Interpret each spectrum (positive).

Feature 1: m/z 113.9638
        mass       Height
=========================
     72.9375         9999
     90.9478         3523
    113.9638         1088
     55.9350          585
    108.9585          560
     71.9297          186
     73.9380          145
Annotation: Likely inorganic or metal-containing ion. Eluted at 0.7 min.

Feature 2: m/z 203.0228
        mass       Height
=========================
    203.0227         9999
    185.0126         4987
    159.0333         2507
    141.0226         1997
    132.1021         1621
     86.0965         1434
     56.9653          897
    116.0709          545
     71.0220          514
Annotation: Probably not a sample metabolite as such: calcium adduct ion, CaC6H11O5+. Eluted at 0.7 min.

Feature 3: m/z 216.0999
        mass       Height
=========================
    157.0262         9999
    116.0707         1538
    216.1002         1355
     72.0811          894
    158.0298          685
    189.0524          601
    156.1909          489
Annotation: The ion is C11H15NNaO2+. This scan alone may not settle the call. Eluted at 0.6 min.
Assigned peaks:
72.0811 C4H10N+
116.0707 C5H10NO2+
157.0262 C8H6NaO2+ (loss of C3H9N)
216.1002 precursor

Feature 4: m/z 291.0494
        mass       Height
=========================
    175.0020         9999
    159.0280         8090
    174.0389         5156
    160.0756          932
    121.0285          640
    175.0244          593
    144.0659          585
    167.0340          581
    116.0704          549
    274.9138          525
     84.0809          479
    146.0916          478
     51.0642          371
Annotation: Ion formula probably C10H12KN4O4+. This ion alone may not settle the call. Eluted at 0.4 min.
Assigned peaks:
84.0809 C5H10N+
116.0704 C5H10NO2+
121.0285 C7H5O2+
144.0659 C6H10NO3+
174.0389 C4H6N4O4+•

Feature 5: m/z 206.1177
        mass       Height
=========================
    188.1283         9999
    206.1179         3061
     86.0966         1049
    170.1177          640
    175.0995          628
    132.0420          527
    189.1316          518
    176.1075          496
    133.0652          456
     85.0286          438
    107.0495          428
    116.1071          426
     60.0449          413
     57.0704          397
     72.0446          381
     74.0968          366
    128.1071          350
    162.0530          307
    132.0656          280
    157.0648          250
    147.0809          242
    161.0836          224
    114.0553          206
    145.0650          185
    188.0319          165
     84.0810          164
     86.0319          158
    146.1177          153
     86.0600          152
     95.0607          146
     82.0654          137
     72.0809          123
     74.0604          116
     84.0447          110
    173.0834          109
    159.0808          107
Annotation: The ion is C12H16NO2+. This scan alone may not settle the call. Much of the strong signal is not assigned to this ion. Eluted at 0.4 min.

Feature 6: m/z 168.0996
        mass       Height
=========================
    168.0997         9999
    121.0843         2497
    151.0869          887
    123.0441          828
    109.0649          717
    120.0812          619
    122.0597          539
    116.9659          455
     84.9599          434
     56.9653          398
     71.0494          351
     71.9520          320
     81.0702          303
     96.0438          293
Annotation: The ion is C7H15NNaO2+. This ion alone may not settle the call. Eluted at 0.6 min.

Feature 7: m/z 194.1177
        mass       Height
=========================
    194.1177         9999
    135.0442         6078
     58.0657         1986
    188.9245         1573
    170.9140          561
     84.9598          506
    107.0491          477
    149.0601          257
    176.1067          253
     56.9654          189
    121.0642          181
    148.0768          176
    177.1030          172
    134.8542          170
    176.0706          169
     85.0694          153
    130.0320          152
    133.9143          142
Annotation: [M]+ of C11H16NO2; best candidate, uncertain: (4-carboxyphenyl)methyl-trimethylazanium, C[N+](C)(C)Cc1ccc(C(=O)O)cc1. Eluted at 0.6 min.
Possible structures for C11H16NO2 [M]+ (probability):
(4-carboxyphenyl)methyl-trimethylazanium, C[N+](C)(C)Cc1ccc(C(=O)O)cc1 (0.66)
(3-carboxyphenyl)methyl-trimethylazanium, C[N+](C)(C)Cc1cccc(C(=O)O)c1 (0.03)
not listed (0.31)
Assigned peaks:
58.0657 C3H8N+
107.0491 C7H7O+ (loss of C4H9NO)
135.0442 C8H7O2+ (loss of C3H9N)
149.0601 C9H9O2+ (loss of C2H7N)
176.1067 C11H14NO+ (loss of H2O)
194.1177 precursor

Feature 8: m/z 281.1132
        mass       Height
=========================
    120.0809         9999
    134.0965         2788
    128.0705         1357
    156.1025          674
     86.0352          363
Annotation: Likely formula C13H16N2O5 ([M+H]+, ion C13H17N2O5+). Class: Carboxylic acids and derivatives. Eluted at 0.5 min.
Possible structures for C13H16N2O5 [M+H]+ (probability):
H-phe-asp-oh, NC(Cc1ccccc1)C(=O)NC(CC(=O)O)C(=O)O (0.47)
Asp-Phe, NC(CC(=O)O)C(=O)NC(Cc1ccccc1)C(=O)O (0.09)
not listed (0.44)
Assigned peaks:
120.0809 C8H10N+
128.0705 C6H10NO2+
134.0965 C9H12N+
156.1025 C8H14NO2+

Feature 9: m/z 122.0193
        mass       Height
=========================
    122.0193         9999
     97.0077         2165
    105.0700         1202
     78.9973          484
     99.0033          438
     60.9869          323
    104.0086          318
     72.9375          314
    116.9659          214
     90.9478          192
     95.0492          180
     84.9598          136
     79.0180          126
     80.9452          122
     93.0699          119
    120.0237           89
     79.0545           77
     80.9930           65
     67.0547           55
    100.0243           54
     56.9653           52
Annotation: Precursor loses H2O to 104.0086. Eluted at 0.8 min.

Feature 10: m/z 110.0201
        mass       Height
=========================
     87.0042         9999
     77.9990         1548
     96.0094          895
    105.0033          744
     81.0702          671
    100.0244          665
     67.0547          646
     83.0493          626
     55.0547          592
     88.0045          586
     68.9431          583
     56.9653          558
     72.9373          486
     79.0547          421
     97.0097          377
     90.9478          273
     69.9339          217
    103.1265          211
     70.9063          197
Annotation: Probably not a sample metabolite as such: magnesium adduct ion, MgC2H4N3O+. This scan alone may not settle the call. Eluted at 0.7 min.

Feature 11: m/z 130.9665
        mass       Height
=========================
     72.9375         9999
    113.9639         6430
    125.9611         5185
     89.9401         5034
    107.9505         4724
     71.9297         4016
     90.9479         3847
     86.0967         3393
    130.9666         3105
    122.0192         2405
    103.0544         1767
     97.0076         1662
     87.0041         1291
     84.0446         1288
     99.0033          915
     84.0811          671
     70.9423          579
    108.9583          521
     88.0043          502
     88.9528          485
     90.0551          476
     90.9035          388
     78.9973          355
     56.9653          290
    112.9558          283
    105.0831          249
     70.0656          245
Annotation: Probably not a sample metabolite as such: iron adduct ion, FeC2H5NO2+. Eluted at 0.6 min.

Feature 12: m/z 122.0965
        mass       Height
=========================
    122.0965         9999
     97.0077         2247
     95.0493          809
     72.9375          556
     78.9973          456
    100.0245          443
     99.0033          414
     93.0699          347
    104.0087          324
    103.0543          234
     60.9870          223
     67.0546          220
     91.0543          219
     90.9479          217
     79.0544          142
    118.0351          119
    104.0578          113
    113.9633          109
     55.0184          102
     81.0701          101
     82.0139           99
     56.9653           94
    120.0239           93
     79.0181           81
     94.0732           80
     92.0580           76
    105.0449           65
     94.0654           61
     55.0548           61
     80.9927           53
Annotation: Ion formula probably C8H12N+. This scan alone may not settle the call. Eluted at 0.4 min.

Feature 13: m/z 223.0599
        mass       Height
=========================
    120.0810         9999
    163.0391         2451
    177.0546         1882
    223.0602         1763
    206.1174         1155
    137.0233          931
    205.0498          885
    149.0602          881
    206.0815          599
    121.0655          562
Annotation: Precursor loses CH2O2 to 177.0546, C2H4O2 to 163.0391. Fragments with one fitting formula: 121.0655 C8H9O+. Eluted at 0.6 min.

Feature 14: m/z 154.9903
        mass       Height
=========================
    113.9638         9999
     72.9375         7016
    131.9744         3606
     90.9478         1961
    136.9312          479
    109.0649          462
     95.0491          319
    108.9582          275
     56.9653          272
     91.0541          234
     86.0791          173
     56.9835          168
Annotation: Likely inorganic or metal-containing ion. Eluted at 1.0 min.

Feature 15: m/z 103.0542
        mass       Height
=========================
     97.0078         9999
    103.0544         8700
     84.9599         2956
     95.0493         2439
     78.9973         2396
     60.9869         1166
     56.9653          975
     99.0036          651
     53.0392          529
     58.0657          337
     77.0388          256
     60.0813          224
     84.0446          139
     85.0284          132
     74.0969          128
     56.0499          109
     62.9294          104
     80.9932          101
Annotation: The ion is C8H7+. May be an in-source fragment. Much of the strong signal is not assigned to this ion. Eluted at 0.5 min.

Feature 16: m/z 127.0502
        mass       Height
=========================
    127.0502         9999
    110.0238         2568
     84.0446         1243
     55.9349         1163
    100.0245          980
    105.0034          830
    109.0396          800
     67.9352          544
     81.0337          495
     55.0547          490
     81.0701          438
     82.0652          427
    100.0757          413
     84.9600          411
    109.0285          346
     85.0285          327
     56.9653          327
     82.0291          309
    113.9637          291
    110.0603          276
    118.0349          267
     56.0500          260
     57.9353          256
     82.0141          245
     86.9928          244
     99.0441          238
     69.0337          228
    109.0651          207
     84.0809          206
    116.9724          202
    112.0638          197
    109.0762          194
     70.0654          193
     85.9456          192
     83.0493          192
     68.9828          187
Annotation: [M+H]+ of C5H6N2O2; best candidate, uncertain: Thymine, Cc1cnc(O)nc1O. Eluted at 0.4 min.

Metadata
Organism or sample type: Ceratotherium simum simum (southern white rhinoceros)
Instrument: Q Exactive
Sex: male
Extract: methanol-water (1:1)
Method: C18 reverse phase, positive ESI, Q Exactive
Material: feces
Health: healthy
Dataset: SD Zoo - Rhino fecal samples 2019
